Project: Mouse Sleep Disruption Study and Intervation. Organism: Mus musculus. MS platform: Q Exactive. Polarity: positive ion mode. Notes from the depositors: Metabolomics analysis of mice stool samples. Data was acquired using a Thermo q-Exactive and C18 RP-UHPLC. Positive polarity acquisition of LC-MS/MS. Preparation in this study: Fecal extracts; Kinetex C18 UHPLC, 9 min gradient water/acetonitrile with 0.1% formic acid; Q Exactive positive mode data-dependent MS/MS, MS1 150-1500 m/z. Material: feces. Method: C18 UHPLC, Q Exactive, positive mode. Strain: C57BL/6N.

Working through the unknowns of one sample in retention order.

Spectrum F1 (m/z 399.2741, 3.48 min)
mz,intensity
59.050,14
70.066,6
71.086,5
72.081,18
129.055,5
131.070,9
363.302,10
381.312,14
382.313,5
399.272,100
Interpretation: Fragments with one fitting formula: 131.070 C6H11O3+, 129.055 C6H9O3+, 72.081 C4H10N+, 71.086 C5H11+, 70.066 C4H8N+, 59.050 C3H7O+.

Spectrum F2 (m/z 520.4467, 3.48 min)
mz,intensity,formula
72.081,14,C4H10N+
84.081,9,C5H10N+
107.086,9,C8H11+
119.086,5,C9H11+
137.060,5,C8H9O2+
390.301,29,C24H40NO3+
396.327,4,
414.337,10,
502.438,10,C31H56N3O2+
520.447,100,C31H58N3O3+ (precursor)
Interpretation: Best ion formula, uncertain: C31H58N3O3+.
Ranked candidates for C31H57N3O3 [M+H]+: CC(CCC(=O)O)C1CCC2C3C(O)CC4CC(NCCCNCCCCN)CCC4(C)C3CCC12C 12%; CC(CCC(=O)NCCCNCCCCN)C1CCC2C3CC(O)C4CC(O)CCC4(C)C3CCC12C (in silico) 3%; CC(CCC(=O)NCCCN(C)CCCN)C1CCC2C3CCC4CC(O)CCC4(C)C3C(O)CC12C 3%; something else 82%

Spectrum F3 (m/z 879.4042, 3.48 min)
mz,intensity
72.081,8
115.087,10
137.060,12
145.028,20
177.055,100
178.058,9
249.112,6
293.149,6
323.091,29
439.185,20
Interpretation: Fragments with one fitting formula: 115.087 C5H11N2O+, 72.081 C4H10N+.

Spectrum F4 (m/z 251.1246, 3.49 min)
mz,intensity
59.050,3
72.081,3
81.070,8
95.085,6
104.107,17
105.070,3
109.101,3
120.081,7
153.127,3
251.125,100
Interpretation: Fragments with one fitting formula: 109.101 C8H13+, 104.107 C5H14NO+, 95.085 C7H11+, 81.070 C6H9+, 72.081 C4H10N+, 59.050 C3H7O+.

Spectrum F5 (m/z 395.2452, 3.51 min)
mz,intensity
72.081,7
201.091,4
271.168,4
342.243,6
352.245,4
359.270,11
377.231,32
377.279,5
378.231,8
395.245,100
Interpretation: Mass differences fit HCl to 359.270. Fragments with one fitting formula: 72.081 C4H10N+.

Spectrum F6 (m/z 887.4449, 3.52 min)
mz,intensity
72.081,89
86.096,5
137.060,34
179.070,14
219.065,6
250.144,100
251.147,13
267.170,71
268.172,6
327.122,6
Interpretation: Fragments with one fitting formula: 86.096 C5H12N+, 72.081 C4H10N+.

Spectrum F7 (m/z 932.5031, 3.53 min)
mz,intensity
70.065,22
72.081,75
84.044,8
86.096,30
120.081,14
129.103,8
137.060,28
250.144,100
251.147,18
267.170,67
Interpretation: Fragments with one fitting formula: 129.103 C6H13N2O+, 120.081 C8H10N+, 86.096 C5H12N+, 84.044 C4H6NO+, 72.081 C4H10N+, 70.065 C4H8N+.

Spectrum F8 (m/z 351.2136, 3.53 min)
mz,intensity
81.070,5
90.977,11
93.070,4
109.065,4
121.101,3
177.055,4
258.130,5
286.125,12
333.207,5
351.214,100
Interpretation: Fragments with one fitting formula: 121.101 C9H13+, 109.065 C7H9O+, 93.070 C7H9+, 81.070 C6H9+.

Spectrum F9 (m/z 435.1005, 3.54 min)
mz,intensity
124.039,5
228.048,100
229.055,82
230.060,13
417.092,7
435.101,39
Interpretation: Candidate ion formulas, none certain: C23H19N2O5S+ (95% of fragment height); C19H19N2O10+ (92% of fragment height).

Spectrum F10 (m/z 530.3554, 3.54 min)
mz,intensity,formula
59.050,73,C3H7O+
89.060,11,C4H9O2+
103.075,15,C5H11O2+
117.091,11,C6H13O2+
131.070,100,C6H11O3+
132.074,6,
133.086,9,C6H13O3+
189.112,7,C9H17O4+
Interpretation: Best ion formula, uncertain: C24H52NO11+.

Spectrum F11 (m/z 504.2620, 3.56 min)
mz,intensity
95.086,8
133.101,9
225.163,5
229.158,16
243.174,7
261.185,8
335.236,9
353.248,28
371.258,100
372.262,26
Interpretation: Ion formula C24H42NO8S+; adduct and structure open.

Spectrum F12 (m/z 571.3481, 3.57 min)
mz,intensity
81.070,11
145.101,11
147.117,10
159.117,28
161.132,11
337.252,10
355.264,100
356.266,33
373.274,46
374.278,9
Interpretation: C30H51O10+; most likely C30H50O10 as [M+H]+. No structure assigned. Some main peaks are unassigned, so the spectrum may be mixed.

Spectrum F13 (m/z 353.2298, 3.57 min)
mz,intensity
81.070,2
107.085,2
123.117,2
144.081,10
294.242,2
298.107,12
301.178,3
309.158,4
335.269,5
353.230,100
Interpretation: Best ion formula, uncertain: C18H34NaO5+.

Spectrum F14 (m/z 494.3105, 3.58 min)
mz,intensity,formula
81.070,35,C6H9+
182.081,38,C9H12NO3+
245.154,49,C16H21O2+
258.184,37,C17H24NO+
277.216,36,C18H29O2+
287.163,72,C18H23O3+
304.190,61,C18H26NO3+
312.195,100,
330.206,43,C20H28NO3+
376.211,45,C21H30NO5+
Interpretation: C27H44NO7+; most likely C27H43NO7 as [M+H]+. No structure assigned.

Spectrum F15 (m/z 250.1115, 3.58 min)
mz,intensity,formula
69.070,17,C5H9+
81.070,4,C6H9+
95.085,5,C7H11+
182.049,100,C6H8N5S+
183.051,8,
194.049,15,C7H8N5S+
204.138,4,
250.112,59,C11H16N5S+ (precursor)
Interpretation: Tentatively N-(3-methylbut-2-enyl)-2-methylsulfanyl-7H-purin-6-amine, CSc1nc(NCC=C(C)C)c2[nH]cnc2n1 (C11H15N5S, [M+H]+). Class: Imidazopyrimidines.
Ranked candidates for C11H15N5S [M+H]+: N-(3-methylbut-2-enyl)-2-methylsulfanyl-7H-purin-6-amine, CSc1nc(NCC=C(C)C)c2[nH]cnc2n1 66%; something else 34%
